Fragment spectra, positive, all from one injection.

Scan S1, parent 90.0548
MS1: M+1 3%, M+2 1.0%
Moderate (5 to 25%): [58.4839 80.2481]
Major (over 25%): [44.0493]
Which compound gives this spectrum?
Ion C3H8NO2+, likely [M+H]+ of C3H7NO2; structure open. This scan alone may not settle the call. Estimated probability 0.78. Observed at 2.5 min. Energy setting: 50.
Possible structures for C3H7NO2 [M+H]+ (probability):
- Alanine, CC(N)C(=O)O 0.31
- Ethyl carbamate, CCOC(N)=O 0.05
- beta-Alanine, NCCC(=O)O 0.03
- something else 0.61
Peak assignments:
- m/z 44.0493 C2H6N+ loss of CH2O2

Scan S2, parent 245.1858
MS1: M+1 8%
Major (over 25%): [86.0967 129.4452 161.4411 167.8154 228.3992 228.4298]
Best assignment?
The ion is C12H25N2O3+. This scan alone may not settle the call. Much of the strong signal is not assigned to this ion. Observed at 2.5 min. Energy setting: 50.

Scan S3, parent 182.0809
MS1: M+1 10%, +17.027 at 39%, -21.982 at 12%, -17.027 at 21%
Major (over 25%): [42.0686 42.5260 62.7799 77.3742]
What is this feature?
The ion is C9H12NO3+. This scan alone may not settle the call. Much of the strong signal is not assigned to this ion. Observed at 2.5 min. Energy setting: 50.

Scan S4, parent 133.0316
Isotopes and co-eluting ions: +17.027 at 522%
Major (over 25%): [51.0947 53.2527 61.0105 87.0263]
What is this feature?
The ion is C5H9O2S+. Estimated probability 1.00. Observed at 2.5 min. Energy setting: 50.
Peak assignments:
- m/z 87.0263 C4H7S+ loss of CH2O2
- m/z 61.0105 C2H5S+ loss of C3H4O2

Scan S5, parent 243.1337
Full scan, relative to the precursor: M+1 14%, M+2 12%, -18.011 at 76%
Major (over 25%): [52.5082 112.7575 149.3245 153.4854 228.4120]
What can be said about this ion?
The ion is C11H19N2O4+. This scan alone may not settle the call. Much of the strong signal is not assigned to this ion. Observed at 2.5 min. Energy setting: 50.

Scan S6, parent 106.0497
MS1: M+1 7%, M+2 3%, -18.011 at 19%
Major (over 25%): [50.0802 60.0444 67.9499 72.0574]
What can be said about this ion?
Ion C3H8NO3+, likely [M+H]+ of C3H7NO3; structure open. Much of the strong signal is not assigned to this ion. Observed at 2.5 min. Energy setting: 50.

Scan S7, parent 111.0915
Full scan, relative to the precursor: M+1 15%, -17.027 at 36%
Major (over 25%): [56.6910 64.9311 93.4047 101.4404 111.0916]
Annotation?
Best ion formula, uncertain: C6H11N2+. This ion alone may not settle the call. Much of the strong signal is not assigned to this ion. Observed at 2.5 min. Energy setting: 50.

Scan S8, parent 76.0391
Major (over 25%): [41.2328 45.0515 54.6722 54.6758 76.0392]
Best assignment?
Best ion formula, uncertain: C2H6NO2+. This scan alone may not settle the call. Much of the strong signal is not assigned to this ion. Observed at 2.5 min. Energy setting: 50.

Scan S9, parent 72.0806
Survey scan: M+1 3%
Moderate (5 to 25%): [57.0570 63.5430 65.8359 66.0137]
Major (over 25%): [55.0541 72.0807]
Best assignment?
The ion is C4H10N+. May be an in-source fragment. Estimated probability 1.00. Observed at 2.5 min. Energy setting: 50.
Peak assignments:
- m/z 72.0807 C4H10N+ (precursor)
- m/z 55.0541 C4H7+ loss of NH3

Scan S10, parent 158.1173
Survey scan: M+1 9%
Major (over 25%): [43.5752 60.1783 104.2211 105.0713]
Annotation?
The ion is C8H16NO2+. This scan alone may not settle the call. Much of the strong signal is not assigned to this ion. Observed at 2.5 min. Energy setting: 50.

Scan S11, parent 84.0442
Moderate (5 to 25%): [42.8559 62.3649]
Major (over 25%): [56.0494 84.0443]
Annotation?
The ion is C4H6NO+. This scan alone may not settle the call. The spectrum may be mixed. Observed at 2.5 min. Energy setting: 50.

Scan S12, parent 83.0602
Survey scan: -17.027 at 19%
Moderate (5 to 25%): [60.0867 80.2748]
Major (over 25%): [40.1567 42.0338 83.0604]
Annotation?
The ion is C4H7N2+. May be an in-source fragment. Observed at 2.5 min. Energy setting: 50.

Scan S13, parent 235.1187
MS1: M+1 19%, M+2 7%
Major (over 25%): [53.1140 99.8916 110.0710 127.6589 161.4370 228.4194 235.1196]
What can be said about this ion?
The ion is C11H15N4O2+. This scan alone may not settle the call. Much of the strong signal is not assigned to this ion. Observed at 2.5 min. Energy setting: 50.

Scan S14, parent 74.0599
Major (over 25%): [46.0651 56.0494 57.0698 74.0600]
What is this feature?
Ion C3H8NO+, likely [M+H]+ of C3H7NO; structure open. Estimated probability 0.88. The spectrum may be mixed. Observed at 2.5 min. Energy setting: 50.
Possible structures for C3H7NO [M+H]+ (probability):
- Acetone oxime, CC(C)=NO 0.25
- 2-aminoprop-2-en-1-ol, C=C(N)CO 0.06
- 1-methylaziridin-2-ol, CN1CC1O 0.04
- something else 0.65
Peak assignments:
- m/z 74.0600 C3H8NO+ (precursor)
- m/z 56.0494 C3H6N+ loss of H2O
- m/z 46.0651 C2H8N+ loss of CO

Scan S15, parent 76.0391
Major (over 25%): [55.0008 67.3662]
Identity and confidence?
Best ion formula, uncertain: C2H6NO2+. This scan alone may not settle the call. Much of the strong signal is not assigned to this ion. Observed at 2.5 min. Energy setting: 50.

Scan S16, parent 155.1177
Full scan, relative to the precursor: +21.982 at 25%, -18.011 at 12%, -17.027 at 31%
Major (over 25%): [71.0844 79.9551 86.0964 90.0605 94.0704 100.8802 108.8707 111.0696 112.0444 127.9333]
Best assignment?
The ion is C8H15N2O+. This scan alone may not settle the call. Much of the strong signal is not assigned to this ion. Observed at 2.5 min. Energy setting: 50.

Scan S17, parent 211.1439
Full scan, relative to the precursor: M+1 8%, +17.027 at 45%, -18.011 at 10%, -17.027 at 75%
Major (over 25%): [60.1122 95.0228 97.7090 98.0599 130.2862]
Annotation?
The ion is C11H19N2O2+. This scan alone may not settle the call. Observed at 2.5 min. Energy setting: 50.

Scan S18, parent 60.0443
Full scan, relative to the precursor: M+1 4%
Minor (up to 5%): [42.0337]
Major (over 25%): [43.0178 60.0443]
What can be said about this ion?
The ion is C2H6NO+. Likely class: Carboximidic acids and derivatives. Estimated probability 1.00. Observed at 2.5 min. Energy setting: 50.
Peak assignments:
- m/z 60.0443 C2H6NO+ (precursor)
- m/z 43.0178 C2H3O+ loss of NH3
- m/z 42.0337 C2H4N+ loss of H2O

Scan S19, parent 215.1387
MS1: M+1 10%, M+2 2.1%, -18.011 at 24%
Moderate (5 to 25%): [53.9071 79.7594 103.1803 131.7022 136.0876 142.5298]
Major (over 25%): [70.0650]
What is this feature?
Best ion formula, uncertain: C10H19N2O3+. Likely class: Carboxylic acids and derivatives. Estimated probability 0.87. Observed at 2.6 min. Energy setting: 50.
Peak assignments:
- m/z 70.0650 C4H8N+ loss of C6H11NO3

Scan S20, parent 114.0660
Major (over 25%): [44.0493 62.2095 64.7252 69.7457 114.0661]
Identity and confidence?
The ion is C4H8N3O+. This scan alone may not settle the call. The spectrum may be mixed. Observed at 2.5 min. Energy setting: 50.

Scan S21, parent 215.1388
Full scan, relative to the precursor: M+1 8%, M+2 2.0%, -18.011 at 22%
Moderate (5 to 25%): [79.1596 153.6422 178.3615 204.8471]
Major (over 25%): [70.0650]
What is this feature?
Ion C10H19N2O3+, likely [M+H]+ of C10H18N2O3; structure open. Likely class: Carboxylic acids and derivatives. Estimated probability 0.79. Observed at 2.5 min. Energy setting: 50.
Possible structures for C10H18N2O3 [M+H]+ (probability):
- H-Pro-Val-OH, CC(C)C(NC(=O)C1CCCN1)C(=O)O 0.15
- something else 0.85
Peak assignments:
- m/z 70.0650 C4H8N+ loss of C6H11NO3

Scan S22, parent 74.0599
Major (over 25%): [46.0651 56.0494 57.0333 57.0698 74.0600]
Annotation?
Ion C3H8NO+, likely [M+H]+ of C3H7NO; structure open. Estimated probability 0.75. The spectrum may be mixed. Observed at 2.6 min. Energy setting: 50.
Possible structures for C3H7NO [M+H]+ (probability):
- Propanamide, CCC(N)=O 0.25
- N-Methylacetamide, CNC(C)=O 0.11
- Acetone oxime, CC(C)=NO 0.10
- 1-iminopropan-2-ol, CC(O)C=N 0.06
- something else 0.48
Peak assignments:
- m/z 74.0600 C3H8NO+ (precursor)
- m/z 57.0333 C3H5O+ loss of NH3
- m/z 56.0494 C3H6N+ loss of H2O
- m/z 46.0651 C2H8N+ loss of CO

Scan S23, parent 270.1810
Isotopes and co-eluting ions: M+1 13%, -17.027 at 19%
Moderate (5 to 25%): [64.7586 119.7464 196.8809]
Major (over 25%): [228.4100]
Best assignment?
The ion is C13H24N3O3+. This scan alone may not settle the call. Much of the strong signal is not assigned to this ion. Observed at 2.5 min. Energy setting: 50.

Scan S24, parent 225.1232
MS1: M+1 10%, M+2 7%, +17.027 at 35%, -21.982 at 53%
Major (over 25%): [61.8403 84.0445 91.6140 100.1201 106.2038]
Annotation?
The ion is C11H17N2O3+. This scan alone may not settle the call. Much of the strong signal is not assigned to this ion. Observed at 2.5 min. Energy setting: 50.

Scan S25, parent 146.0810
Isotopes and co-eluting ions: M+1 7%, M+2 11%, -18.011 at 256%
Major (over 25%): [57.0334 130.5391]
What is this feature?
The ion is C6H12NO3+. This scan alone may not settle the call. Estimated probability 0.95. Observed at 2.5 min. Energy setting: 50.
Peak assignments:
- m/z 57.0334 C3H5O+ loss of C3H7NO2

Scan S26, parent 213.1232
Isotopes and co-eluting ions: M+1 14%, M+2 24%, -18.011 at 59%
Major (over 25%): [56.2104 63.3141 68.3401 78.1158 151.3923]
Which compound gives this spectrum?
The ion is C10H17N2O3+. This ion alone may not settle the call. Much of the strong signal is not assigned to this ion. Observed at 2.5 min. Energy setting: 50.

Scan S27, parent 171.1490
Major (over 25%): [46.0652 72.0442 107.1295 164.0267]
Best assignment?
Ion C9H19N2O+, likely [M+H]+ of C9H18N2O; structure open. Estimated probability 0.87. Observed at 2.5 min. Energy setting: 50.
Peak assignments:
- m/z 72.0442 C3H6NO+ loss of C6H13N
- m/z 46.0652 C2H8N+ loss of C7H11NO

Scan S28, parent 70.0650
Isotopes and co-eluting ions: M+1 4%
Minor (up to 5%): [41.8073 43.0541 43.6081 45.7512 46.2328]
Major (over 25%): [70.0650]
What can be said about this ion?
The ion is C4H8N+. This scan alone may not settle the call. Observed at 2.5 min. Energy setting: 50.

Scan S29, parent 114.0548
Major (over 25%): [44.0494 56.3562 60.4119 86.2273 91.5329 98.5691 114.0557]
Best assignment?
The ion is C5H8NO2+. This scan alone may not settle the call. Much of the strong signal is not assigned to this ion. The spectrum may be mixed. Observed at 2.5 min. Energy setting: 50.

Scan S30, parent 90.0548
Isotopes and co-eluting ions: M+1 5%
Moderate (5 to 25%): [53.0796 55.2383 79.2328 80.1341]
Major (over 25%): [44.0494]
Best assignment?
[M+H]+ of C3H7NO2; best candidate, uncertain: Alanine, CC(N)C(=O)O. Likely class: Carboxylic acids and derivatives. Estimated probability 0.51. Observed at 2.5 min. Energy setting: 50.
Possible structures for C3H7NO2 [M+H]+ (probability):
- Alanine, CC(N)C(=O)O 0.51
- Sarcosine, CNCC(=O)O 0.13
- something else 0.36
Peak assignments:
- m/z 44.0494 C2H6N+ loss of CH2O2

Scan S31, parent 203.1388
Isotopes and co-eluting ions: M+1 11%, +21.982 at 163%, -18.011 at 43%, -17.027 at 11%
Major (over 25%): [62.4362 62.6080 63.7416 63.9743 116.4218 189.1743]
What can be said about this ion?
The ion is C9H19N2O3+. This scan alone may not settle the call. Much of the strong signal is not assigned to this ion. Observed at 2.5 min. Energy setting: 50.

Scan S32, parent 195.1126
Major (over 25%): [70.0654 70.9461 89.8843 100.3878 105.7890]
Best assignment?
Best ion formula, uncertain: C10H15N2O2+. Much of the strong signal is not assigned to this ion. The spectrum may be mixed. Observed at 2.5 min. Energy setting: 50.

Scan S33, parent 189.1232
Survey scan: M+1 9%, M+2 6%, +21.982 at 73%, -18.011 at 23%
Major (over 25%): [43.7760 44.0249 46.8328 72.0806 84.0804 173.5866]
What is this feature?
Ion C8H17N2O3+, likely [M+H]+ of C8H16N2O3; structure open. Likely class: Carboxylic acids and derivatives. Estimated probability 0.74. Observed at 2.5 min. Energy setting: 50.
Peak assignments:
- m/z 84.0804 C5H10N+ loss of C3H7NO3
- m/z 72.0806 C4H10N+ loss of C4H7NO3

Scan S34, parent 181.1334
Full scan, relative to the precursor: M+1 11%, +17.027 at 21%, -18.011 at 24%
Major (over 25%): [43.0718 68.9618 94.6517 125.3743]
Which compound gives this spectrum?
Best ion formula, uncertain: C10H17N2O+. This scan alone may not settle the call. Much of the strong signal is not assigned to this ion. Observed at 2.6 min. Energy setting: 50.

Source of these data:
Instrument: Thermo Orbitrap Exploris 240
Sample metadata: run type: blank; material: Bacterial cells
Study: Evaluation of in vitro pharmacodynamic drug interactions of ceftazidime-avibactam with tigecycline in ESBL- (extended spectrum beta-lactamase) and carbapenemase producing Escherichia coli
